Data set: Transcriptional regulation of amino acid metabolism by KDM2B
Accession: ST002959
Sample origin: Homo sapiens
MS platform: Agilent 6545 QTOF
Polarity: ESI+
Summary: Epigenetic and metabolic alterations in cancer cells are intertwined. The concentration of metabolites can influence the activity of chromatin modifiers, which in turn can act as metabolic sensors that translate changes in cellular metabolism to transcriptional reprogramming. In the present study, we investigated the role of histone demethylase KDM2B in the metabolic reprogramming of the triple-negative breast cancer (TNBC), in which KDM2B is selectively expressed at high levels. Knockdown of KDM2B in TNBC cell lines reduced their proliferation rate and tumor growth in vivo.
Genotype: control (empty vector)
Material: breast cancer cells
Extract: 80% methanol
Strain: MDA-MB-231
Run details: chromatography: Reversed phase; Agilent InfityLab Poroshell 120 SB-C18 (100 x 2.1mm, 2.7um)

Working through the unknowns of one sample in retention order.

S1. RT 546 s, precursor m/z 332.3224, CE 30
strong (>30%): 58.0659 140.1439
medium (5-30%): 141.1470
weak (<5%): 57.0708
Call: Small ions: 58.0659 C3H8N+. Formula: undetermined. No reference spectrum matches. The spectrum may be mixed.

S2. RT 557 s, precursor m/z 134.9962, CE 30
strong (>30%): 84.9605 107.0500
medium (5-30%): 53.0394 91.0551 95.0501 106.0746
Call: Formula: undetermined. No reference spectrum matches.

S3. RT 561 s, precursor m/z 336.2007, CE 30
strong (>30%): 58.0659 70.0662 97.0653 [C6H9O+] 101.0602 [C5H9O2+] 109.0646 [C7H9O+] 115.0760 [C6H11O2+] 123.0802 [C8H11O+] 125.0594 [C7H9O2+] 140.1440 169.0869 [C9H13O3+] 217.0637 220.0420
medium (5-30%): 91.0551 [C7H7+] 111.0443 [C6H7O2+] 113.0601 [C6H9O2+] 116.0709 218.0649 221.0454
Call: Composition C15H30NO7+; not identified further. This scan alone may not settle the call.

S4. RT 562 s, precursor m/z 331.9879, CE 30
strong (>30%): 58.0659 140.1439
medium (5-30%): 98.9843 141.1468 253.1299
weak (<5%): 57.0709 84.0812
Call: Small ions: 58.0659 C3H8N+. Formula: undetermined. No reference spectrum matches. The spectrum may be mixed.

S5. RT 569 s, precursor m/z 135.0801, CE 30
strong (>30%): 84.9604 107.0500 [C7H7O+ (C2H4 lost)]
medium (5-30%): 53.0181 79.0549 [C6H7+ (C3H4O lost)] 91.0551 [C7H7+ (C2H4O lost)] 95.0493 [C6H7O+ (C3H4 lost)] 102.9706 104.9500 105.0705 [C8H9+ (CH2O lost)] 106.0735 108.0529
Call: Composition C9H11O+; not identified further.

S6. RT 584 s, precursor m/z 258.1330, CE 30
strong (>30%): 58.0659 [C3H8N+] 69.0701 [C5H9+] 73.0407 79.0802 81.0706 [C6H9+] 95.0862 [C7H11+] 97.0662 109.1013 [C8H13+] 111.0809 [C7H11O+] 113.0601 [C6H9O2+] 121.1010 [C9H13+] 137.0963 [C9H13O+] 153.0920 [C9H13O2+] 155.0710 [C8H11O3+] 169.0848 177.1287 179.1060 195.1013 [C11H15O3+ (CH5NO2 lost)] 199.0954 205.1227 213.1115 223.1329
Call: Ion formula probably C12H20NO5+.

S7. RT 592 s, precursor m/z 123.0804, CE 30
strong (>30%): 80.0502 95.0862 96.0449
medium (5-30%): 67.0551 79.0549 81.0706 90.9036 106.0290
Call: Composition C8H11O+; not identified further. Possibly formed in the source.

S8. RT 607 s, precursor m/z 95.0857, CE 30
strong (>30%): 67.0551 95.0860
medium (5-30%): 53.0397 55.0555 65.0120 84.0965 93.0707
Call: Mass differences fit C2H4 to 67.0551, C3H6 to 53.0397. Small ions: 93.0707 C7H9+. Formula: undetermined. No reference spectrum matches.

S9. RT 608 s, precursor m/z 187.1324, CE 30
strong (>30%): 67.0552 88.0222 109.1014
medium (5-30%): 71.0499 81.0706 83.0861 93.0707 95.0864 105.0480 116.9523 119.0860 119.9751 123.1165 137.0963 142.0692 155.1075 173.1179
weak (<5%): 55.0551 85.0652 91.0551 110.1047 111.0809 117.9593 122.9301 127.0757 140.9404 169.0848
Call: Mass differences fit CH4O to 155.1075. Small ions: 173.1179 C9H17O3+, 155.1075 C9H15O2+, 109.1014 C8H13+, 95.0864 C7H11+, 83.0861 C6H11+, 81.0706 C6H9+. Formula: undetermined. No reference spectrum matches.

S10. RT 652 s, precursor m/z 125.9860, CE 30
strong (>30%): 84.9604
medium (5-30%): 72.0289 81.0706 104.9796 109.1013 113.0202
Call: Formula: undetermined. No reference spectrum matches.

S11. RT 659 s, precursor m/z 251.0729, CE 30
strong (>30%): 98.9844 141.0006 [C6H5O2S+] 219.0483 [C12H11O2S+ (CH4O lost)]
medium (5-30%): 53.0394 [C4H5+] 94.0656 95.0493 [C6H7O+] 164.0712 210.0755 220.0513
weak (<5%): 109.0656 123.0815 169.0848 175.1115
Call: Ion formula probably C13H15O3S+.

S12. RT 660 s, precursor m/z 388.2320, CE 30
strong (>30%): 89.0602 [C4H9O2+] 133.0861 [C6H13O3+]
medium (5-30%): 82.0571 87.0450 [C4H7O2+] 88.0762 [C4H10NO+] 95.0862 [C7H11+] 97.0653 [C6H9O+] 99.0452 [C5H7O2+] 101.0602 [C5H9O2+] 111.0443 [C6H7O2+] 113.0601 [C6H9O2+] 115.0763 [C6H11O2+] 121.1022 [C9H13+] 123.0802 [C8H11O+] 125.0607 [C7H9O2+] 127.0757 [C7H11O2+] 155.0692 169.0869 [C9H13O3+] 176.9076 196.1002 278.8658 308.2173 380.9788 383.0182
Call: Ion formula probably C19H34NO7+.

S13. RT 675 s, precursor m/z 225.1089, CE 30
strong (>30%): 57.0708 [C4H9+] 58.0659 69.0706 [C5H9+] 71.0498 [C4H7O+] 81.0706 [C6H9+] 95.0862 [C7H11+] 100.1130 105.0695 [C8H9+] 109.1013 [C8H13+] 121.0656 [C8H9O+] 123.0802 [C8H11O+] 132.0441 137.0963 [C9H13O+ (CH5NaO3 lost)] 147.1159 151.1118 [C10H15O+ (H3NaO3 lost)] 165.0544 179.1060 207.1380
medium (5-30%): 67.0551 [C5H7+] 85.0652 [C5H9O+] 118.9226 119.0864 [C9H11+] 161.9259 189.1267 197.0963
Call: Likely formula C10H18O4 ([M+Na]+, ion C10H18NaO4+). Class: Fatty Acyls. Another ion of the same compound would help confirm this.

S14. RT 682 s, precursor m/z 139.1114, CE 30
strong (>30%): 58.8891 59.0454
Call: Ion formula probably C9H15O+. This scan alone may not settle the call.

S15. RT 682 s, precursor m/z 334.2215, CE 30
strong (>30%): 70.0662 [C4H8N+] 91.0542 [C7H7+] 113.0601 [C6H9O2+] 217.0627 220.0420
medium (5-30%): 97.0653 [C6H9O+] 101.0602 [C5H9O2+] 111.0443 [C6H7O2+] 115.0752 [C6H11O2+] 116.0709 [C5H10NO2+] 123.0815 [C8H11O+] 169.0869 [C9H13O3+] 171.0600 275.7040
Call: Ion formula probably C16H32NO6+. This scan alone may not settle the call.

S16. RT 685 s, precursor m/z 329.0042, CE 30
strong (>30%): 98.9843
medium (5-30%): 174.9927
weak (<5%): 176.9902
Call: Tentative formulas, best first: C6H11N4O8P2+ 0.12; C7H11ClN4O7P+ 0.09. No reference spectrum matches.

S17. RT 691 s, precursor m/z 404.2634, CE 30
strong (>30%): 71.0862 [C5H11+] 88.0762 97.0653 [C6H9O+] 99.0442 [C5H7O2+] 105.0695 [C8H9+] 111.0809 [C7H11O+] 113.0601 [C6H9O2+] 115.0752 [C6H11O2+] 123.0802 [C8H11O+] 125.0594 [C7H9O2+] 149.0231 [C8H5O3+] 157.0869 [C8H13O3+] 169.0848 340.3116
medium (5-30%): 94.0249 95.0862 [C7H11+]
Call: Ion formula probably C20H38NO7+.

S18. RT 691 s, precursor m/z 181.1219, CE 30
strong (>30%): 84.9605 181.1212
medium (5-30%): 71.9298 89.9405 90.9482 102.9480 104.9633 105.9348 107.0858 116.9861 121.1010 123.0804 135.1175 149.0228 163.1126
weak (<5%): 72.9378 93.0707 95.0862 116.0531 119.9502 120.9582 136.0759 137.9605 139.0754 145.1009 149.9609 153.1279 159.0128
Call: Mass differences fit H2O to 163.1126, CH2O2 to 135.1175, C2H4O2 to 121.1010. Small ions: 163.1126 C11H15O+, 135.1175 C10H15+, 123.0804 C8H11O+, 121.1010 C9H13+, 107.0858 C8H11+, 95.0862 C7H11+. Formula: undetermined. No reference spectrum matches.

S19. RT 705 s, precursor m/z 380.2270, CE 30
strong (>30%): 59.0502 [C3H7O+] 69.9796 97.0654 [C6H9O+] 99.0442 [C5H7O2+] 101.0602 [C5H9O2+] 113.0601 [C6H9O2+] 115.0763 [C6H11O2+] 123.0802 [C8H11O+] 354.8364
medium (5-30%): 58.0659 71.0498 [C4H7O+] 95.0862 [C7H11+] 111.0809 [C7H11O+] 115.8766 125.0594 [C7H9O2+] 137.0963 [C9H13O+] 140.1440 330.8554 334.0172
Call: Composition C17H34NO8+; not identified further.
